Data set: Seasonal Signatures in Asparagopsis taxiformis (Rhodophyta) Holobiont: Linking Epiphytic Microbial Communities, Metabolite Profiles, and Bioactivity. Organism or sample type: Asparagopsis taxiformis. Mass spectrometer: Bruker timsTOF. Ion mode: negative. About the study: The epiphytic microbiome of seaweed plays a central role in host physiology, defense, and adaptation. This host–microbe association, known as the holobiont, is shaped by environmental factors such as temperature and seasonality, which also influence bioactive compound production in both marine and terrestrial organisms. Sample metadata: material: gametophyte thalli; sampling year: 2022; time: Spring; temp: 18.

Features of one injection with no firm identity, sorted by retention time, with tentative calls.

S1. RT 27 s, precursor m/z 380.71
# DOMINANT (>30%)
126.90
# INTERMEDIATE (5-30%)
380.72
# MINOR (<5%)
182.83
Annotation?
Likely inorganic or metal-containing ion. A better scan would help confirm this.

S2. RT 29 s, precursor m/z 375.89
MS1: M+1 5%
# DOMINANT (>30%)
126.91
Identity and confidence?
Likely inorganic or metal-containing ion. A better scan would help confirm this.

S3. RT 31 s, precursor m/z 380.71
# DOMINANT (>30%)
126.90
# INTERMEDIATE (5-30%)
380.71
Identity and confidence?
Likely inorganic or metal-containing ion. A better scan would help confirm this.

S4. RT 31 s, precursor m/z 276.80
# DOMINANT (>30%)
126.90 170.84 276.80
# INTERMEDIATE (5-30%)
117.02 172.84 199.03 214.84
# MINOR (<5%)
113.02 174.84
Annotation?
Likely inorganic or metal-containing ion. A better scan would help confirm this.

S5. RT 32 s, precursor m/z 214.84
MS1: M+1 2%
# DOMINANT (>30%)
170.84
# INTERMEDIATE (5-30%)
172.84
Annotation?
C2HBr2O2-; most likely C2H2Br2O2 as [M-H]-. No structure assigned. A better scan would help confirm this.
Chance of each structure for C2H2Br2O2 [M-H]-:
Dibromoacetic acid, O=C(O)C(Br)Br 0.26
something else 0.74

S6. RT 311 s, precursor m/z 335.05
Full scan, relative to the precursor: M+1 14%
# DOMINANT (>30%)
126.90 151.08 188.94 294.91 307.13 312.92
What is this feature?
Likely inorganic or metal-containing ion. A better scan would help confirm this.

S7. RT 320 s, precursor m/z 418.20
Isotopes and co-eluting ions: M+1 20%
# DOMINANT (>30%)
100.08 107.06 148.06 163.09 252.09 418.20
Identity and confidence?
Tentative composition C22H24N7O2-. A better scan would help confirm this.

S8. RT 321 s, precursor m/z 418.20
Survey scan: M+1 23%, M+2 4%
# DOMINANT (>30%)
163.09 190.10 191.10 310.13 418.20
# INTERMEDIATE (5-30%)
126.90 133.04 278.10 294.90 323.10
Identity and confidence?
The ion is C22H24N7O2-. A better scan would help confirm this.

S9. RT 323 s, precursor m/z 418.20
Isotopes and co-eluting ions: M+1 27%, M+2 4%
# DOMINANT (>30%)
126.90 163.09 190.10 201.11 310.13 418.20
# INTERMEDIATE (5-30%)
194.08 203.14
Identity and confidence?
The ion is C22H24N7O2-. A better scan would help confirm this.

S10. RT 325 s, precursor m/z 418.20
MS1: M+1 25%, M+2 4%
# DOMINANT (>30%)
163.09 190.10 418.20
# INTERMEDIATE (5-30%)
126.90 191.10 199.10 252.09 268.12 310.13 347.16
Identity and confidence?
Tentative composition C22H24N7O2-. A better scan would help confirm this.
Chance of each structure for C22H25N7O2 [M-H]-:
Cn1cc(-c2[nH]c3cc(NC(=O)C(N)C4CCCCC4)cc4c3c2C=NNC4=O)cn1 0.24
Cc1n[nH]c(C)c1Cc1c(C(=O)N2CCC(c3ccnc4ccnn34)CC2)noc1C 0.03
something else 0.73

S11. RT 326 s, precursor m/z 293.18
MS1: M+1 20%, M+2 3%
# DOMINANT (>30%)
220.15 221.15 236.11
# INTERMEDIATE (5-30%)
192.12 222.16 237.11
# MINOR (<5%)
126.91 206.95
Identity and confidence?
The ion is C17H25O4-. A better scan would help confirm this.

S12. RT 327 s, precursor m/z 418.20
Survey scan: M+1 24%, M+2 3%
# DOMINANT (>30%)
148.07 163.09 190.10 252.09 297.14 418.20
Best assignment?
Tentative composition C22H24N7O2-. A better scan would help confirm this.

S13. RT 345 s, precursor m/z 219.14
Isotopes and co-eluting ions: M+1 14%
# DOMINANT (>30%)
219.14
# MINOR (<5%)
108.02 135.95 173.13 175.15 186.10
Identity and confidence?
The ion is C14H19O2-. A better scan would help confirm this.

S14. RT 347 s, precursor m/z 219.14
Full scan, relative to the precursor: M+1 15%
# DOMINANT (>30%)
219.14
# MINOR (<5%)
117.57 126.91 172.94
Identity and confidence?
The ion is C14H19O2-. A better scan would help confirm this.

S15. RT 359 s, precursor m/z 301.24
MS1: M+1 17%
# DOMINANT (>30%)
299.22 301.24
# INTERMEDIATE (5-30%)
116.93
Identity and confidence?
The ion is C17H33O4-. A better scan would help confirm this.

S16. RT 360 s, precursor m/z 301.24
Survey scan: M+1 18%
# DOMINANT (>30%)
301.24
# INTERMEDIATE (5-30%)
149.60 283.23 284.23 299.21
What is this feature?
The ion is C17H33O4-. A better scan would help confirm this.

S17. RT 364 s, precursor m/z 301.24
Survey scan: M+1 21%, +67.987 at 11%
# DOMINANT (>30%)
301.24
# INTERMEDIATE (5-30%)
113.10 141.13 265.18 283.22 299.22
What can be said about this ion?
The ion is C17H33O4-. A better scan would help confirm this.

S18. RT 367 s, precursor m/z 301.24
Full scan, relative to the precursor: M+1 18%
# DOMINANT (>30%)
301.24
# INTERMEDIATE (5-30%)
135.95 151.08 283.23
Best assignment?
The ion is C17H33O4-. A better scan would help confirm this.

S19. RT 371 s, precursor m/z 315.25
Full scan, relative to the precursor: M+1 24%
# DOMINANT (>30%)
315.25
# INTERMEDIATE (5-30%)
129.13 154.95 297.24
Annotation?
The ion is C18H35O4-. A better scan would help confirm this.

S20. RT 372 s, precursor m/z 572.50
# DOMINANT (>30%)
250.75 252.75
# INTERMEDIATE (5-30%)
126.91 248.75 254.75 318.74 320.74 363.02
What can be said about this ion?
Likely inorganic or metal-containing ion. A better scan would help confirm this.

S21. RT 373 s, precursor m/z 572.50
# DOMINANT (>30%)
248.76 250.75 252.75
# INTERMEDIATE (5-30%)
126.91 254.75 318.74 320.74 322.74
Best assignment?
Likely inorganic or metal-containing ion. A better scan would help confirm this.

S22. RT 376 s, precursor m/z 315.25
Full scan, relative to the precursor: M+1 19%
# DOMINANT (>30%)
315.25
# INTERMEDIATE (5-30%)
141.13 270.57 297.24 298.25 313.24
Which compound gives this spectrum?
The ion is C18H35O4-. A better scan would help confirm this.
